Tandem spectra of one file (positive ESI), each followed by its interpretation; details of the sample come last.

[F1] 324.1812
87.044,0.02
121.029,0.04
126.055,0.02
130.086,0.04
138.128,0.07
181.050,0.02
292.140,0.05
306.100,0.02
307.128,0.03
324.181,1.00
Main product ions: 138.128 C9H16N+, 130.086 C6H12NO2+, 121.029 C7H5O2+. Best ion formula, uncertain: C17H26NO5+. Observed at 0.8 min.

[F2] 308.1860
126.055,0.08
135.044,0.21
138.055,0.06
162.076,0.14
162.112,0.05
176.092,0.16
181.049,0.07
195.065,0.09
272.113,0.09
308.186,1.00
Composition C17H26NO4+; not identified further. A better scan would help confirm this. Observed at 0.9 min.

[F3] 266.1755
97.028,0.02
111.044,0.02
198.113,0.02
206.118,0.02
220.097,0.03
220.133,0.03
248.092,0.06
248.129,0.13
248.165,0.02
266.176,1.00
Mass differences fit H2O to 248.165, C2H6O to 220.133, C5H8 to 198.113. Composition C15H24NO3+; not identified further. A better scan would help confirm this. Observed at 1.0 min.

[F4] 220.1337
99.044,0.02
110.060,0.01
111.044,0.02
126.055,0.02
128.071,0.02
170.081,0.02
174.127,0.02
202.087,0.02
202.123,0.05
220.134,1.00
Mass differences fit H2O to 202.123, CH2O2 to 174.127. Fragment formulas: 202.123 C13H16NO+, 128.071 C6H10NO2+. Likely formula C13H17NO2 ([M+H]+, ion C13H18NO2+). Observed at 0.8 min.

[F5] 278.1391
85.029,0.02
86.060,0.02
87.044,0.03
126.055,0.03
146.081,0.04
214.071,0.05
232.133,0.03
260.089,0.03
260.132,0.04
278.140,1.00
Mass differences fit CH2O2 to 232.133. Main product ions: 146.081 C6H12NO3+, 126.055 C6H8NO2+, 87.044 C4H7O2+. Best ion formula, uncertain: C15H20NO4+. Observed at 0.9 min.

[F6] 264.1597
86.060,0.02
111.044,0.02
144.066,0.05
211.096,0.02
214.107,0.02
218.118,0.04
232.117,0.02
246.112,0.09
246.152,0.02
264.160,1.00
Mass differences fit C2H6O to 218.118. Fragments: 218.118 C13H16NO2+, 144.066 C6H10NO3+. Best ion formula, uncertain: C15H22NO3+. Observed at 1.0 min.

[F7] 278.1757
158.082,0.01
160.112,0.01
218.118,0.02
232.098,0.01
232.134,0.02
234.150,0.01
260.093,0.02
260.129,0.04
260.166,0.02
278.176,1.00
Mass differences fit H2O to 260.166, C2H6O to 232.134. Main product ions: 260.166 C16H22NO2+, 234.150 C14H20NO2+, 232.134 C14H18NO2+, 218.118 C13H16NO2+, 160.112 C11H14N+, 158.082 C7H12NO3+. Best ion formula, uncertain: C16H24NO3+. Observed at 0.8 min.

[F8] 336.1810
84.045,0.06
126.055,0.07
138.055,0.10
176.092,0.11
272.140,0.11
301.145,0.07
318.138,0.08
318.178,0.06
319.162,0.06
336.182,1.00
Best ion formula, uncertain: C18H26NO5+. Observed at 0.9 min.

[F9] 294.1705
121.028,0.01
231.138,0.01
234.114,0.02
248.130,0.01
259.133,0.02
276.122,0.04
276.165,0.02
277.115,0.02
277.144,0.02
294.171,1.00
Mass differences fit NH3 to 277.144, H2O + NH3 to 259.133. Peaks explained: 277.144 C16H21O4+, 259.133 C16H19O3+, 234.114 C13H16NO3+, 121.028 C7H5O2+. Best ion formula, uncertain: C16H24NO4+. Observed at 0.9 min.

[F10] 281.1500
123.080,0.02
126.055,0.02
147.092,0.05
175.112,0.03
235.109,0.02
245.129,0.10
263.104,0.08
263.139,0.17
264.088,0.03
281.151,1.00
Mass differences fit H2O to 263.139, 2 H2O to 245.129, C2H6O to 235.109. Fragments: 263.139 C14H19N2O3+, 245.129 C14H17N2O2+, 147.092 C9H11N2+. Best ion formula, uncertain: C14H21N2O4+. Observed at 1.0 min.

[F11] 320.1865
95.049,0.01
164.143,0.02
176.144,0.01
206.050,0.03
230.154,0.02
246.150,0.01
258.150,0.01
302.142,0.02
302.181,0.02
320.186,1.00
Best ion formula, uncertain: C18H26NO4+. A better scan would help confirm this. Observed at 0.8 min.

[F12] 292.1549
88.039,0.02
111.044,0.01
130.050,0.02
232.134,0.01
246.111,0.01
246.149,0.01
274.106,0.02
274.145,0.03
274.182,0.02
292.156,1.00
Mass differences fit H2O to 274.145, CH2O2 to 246.149, C2H4O2 to 232.134. Fragments: 246.149 C15H20NO2+, 232.134 C14H18NO2+, 130.050 C5H8NO3+, 111.044 C6H7O2+, 88.039 C3H6NO2+. Best ion formula, uncertain: C16H22NO4+. Observed at 0.8 min.

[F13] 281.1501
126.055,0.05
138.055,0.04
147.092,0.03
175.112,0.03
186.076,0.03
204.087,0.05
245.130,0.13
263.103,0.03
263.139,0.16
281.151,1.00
Mass differences fit H2O to 263.139, 2 H2O to 245.130. Composition C14H21N2O4+; not identified further. A better scan would help confirm this. Observed at 0.9 min.

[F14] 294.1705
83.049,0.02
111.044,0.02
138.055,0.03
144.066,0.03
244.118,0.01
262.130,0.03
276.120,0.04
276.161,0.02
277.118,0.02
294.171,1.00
Mass differences fit H2O to 276.161. Main product ions: 276.161 C16H22NO3+, 144.066 C6H10NO3+, 138.055 C7H8NO2+, 111.044 C6H7O2+. Best ion formula, uncertain: C16H24NO4+. Observed at 1.0 min.

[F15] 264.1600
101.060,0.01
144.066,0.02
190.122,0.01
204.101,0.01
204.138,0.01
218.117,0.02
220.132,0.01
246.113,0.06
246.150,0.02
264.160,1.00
Mass differences fit H2O to 246.150, C2H6O to 218.117. Peaks explained: 218.117 C13H16NO2+, 144.066 C6H10NO3+. Composition C15H22NO3+; not identified further. Observed at 0.9 min.

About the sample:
Source given for the study: environmental samples
Acquired on: Q Exactive
Study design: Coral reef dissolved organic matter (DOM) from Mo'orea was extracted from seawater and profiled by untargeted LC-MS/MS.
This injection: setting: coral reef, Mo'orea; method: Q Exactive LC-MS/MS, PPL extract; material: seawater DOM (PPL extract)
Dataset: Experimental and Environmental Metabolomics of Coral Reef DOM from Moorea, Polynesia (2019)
